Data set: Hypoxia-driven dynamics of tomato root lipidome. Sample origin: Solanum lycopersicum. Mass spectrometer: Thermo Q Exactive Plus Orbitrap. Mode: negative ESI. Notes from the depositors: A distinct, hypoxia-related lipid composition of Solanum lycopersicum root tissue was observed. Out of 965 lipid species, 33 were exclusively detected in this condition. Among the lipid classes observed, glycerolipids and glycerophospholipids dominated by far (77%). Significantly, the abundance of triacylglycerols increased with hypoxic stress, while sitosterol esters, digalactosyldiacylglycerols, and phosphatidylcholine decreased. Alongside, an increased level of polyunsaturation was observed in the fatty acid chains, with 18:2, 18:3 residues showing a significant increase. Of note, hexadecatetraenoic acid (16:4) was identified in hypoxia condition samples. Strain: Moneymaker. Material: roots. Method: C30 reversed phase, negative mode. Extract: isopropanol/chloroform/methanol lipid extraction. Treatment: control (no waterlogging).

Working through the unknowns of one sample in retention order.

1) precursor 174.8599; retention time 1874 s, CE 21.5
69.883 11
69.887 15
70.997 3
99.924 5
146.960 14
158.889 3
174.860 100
Reads as inorganic or metal-containing ion. Estimated probability 0.65.

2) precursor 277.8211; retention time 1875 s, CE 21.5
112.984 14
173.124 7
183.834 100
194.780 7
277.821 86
Reads as inorganic or metal-containing ion. Estimated probability 0.65.

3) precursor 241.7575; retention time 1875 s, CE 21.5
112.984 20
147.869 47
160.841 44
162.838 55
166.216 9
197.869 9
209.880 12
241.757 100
Reads as inorganic or metal-containing ion. Estimated probability 0.80.

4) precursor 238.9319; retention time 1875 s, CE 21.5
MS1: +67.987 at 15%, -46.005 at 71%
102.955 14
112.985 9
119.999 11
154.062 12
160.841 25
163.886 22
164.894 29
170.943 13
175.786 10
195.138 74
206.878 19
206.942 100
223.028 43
Reads as inorganic or metal-containing ion. Estimated probability 0.80.

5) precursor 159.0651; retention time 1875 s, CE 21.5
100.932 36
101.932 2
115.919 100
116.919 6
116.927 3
Reads as inorganic or metal-containing ion. Estimated probability 0.80. The spectrum may be mixed.

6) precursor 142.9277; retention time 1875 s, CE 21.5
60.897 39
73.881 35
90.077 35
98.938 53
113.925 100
Reads as inorganic or metal-containing ion. Estimated probability 0.65. The spectrum may be mixed.

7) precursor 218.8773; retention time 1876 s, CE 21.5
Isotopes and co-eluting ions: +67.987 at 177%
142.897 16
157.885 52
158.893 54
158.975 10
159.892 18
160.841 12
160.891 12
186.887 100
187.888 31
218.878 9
Reads as inorganic or metal-containing ion. Estimated probability 0.80.

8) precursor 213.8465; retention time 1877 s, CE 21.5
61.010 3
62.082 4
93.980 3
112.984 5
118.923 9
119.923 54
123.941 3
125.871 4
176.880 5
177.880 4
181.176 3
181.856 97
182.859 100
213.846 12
Reads as inorganic or metal-containing ion. Estimated probability 0.80. The spectrum may be mixed.

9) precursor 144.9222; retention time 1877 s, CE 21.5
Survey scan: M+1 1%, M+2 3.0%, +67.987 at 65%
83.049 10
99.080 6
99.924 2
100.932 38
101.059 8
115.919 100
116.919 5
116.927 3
Reads as inorganic or metal-containing ion. Estimated probability 0.80.

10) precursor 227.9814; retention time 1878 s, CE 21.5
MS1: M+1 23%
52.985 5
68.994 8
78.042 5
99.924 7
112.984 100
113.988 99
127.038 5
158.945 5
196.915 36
Reads as inorganic or metal-containing ion. Estimated probability 0.80.

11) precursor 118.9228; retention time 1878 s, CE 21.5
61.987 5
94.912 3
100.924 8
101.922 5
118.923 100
Reads as inorganic or metal-containing ion. Estimated probability 0.65. The spectrum may be mixed.

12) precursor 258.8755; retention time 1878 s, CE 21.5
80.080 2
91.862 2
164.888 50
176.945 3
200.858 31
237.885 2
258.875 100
Reads as inorganic or metal-containing ion. Estimated probability 0.65.

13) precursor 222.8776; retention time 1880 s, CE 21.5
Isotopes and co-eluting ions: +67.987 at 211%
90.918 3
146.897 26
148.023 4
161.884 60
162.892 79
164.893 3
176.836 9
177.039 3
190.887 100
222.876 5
Reads as inorganic or metal-containing ion. Estimated probability 0.80.

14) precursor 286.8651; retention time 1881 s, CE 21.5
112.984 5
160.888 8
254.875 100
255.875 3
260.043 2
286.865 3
Reads as inorganic or metal-containing ion. A better scan would help confirm this. Estimated probability 0.78.

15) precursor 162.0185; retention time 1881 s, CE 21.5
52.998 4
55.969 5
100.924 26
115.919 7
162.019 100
Reads as inorganic or metal-containing ion. Estimated probability 0.65.

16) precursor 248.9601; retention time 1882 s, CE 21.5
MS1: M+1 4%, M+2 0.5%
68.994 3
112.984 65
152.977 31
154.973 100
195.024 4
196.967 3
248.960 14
Reads as inorganic or metal-containing ion. Estimated probability 0.80.

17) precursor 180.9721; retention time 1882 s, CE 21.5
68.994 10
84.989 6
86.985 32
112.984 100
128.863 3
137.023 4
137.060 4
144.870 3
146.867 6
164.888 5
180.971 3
Reads as inorganic or metal-containing ion. Estimated probability 0.80. The spectrum may be mixed.

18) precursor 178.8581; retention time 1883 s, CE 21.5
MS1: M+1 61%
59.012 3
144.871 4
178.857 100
Reads as inorganic or metal-containing ion. A better scan would help confirm this. Estimated probability 0.78.

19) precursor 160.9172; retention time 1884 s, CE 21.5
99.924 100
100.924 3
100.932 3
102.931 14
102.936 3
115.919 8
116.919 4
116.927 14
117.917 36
Reads as inorganic or metal-containing ion. Estimated probability 0.80. The spectrum may be mixed.

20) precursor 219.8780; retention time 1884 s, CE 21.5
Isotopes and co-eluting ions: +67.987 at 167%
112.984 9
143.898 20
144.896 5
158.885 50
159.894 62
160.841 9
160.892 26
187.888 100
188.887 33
Reads as inorganic or metal-containing ion. Estimated probability 0.80.

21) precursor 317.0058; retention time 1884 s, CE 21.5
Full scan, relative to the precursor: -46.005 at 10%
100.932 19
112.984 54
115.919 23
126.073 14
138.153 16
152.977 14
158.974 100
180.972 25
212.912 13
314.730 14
Reads as inorganic or metal-containing ion. Estimated probability 0.80.

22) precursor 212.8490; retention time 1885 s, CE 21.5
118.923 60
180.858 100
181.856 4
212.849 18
Reads as inorganic or metal-containing ion. Estimated probability 0.80. The spectrum may be mixed.

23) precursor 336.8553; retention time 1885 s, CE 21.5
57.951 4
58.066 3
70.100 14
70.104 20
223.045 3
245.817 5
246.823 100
Reads as inorganic or metal-containing ion. A better scan would help confirm this. Estimated probability 0.78.

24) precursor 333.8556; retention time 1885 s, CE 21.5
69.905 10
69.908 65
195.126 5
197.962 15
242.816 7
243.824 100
Reads as inorganic or metal-containing ion. A better scan would help confirm this. Estimated probability 0.78.

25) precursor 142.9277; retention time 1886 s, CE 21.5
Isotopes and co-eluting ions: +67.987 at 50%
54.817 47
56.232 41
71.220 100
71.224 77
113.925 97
Reads as inorganic or metal-containing ion. A better scan would help confirm this. Estimated probability 0.78.

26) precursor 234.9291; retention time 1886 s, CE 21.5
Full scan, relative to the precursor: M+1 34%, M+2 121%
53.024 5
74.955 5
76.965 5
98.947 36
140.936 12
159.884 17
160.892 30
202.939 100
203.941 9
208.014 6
Reads as inorganic or metal-containing ion. Estimated probability 0.80.

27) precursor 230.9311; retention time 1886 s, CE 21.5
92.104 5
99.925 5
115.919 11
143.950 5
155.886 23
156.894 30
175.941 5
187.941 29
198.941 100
Reads as inorganic or metal-containing ion. Estimated probability 0.80.

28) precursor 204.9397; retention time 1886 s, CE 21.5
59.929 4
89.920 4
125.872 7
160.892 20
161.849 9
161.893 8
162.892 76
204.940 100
Reads as inorganic or metal-containing ion. Estimated probability 0.80.

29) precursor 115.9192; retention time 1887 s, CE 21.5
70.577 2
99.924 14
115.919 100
Reads as inorganic or metal-containing ion. A better scan would help confirm this. Estimated probability 0.78.
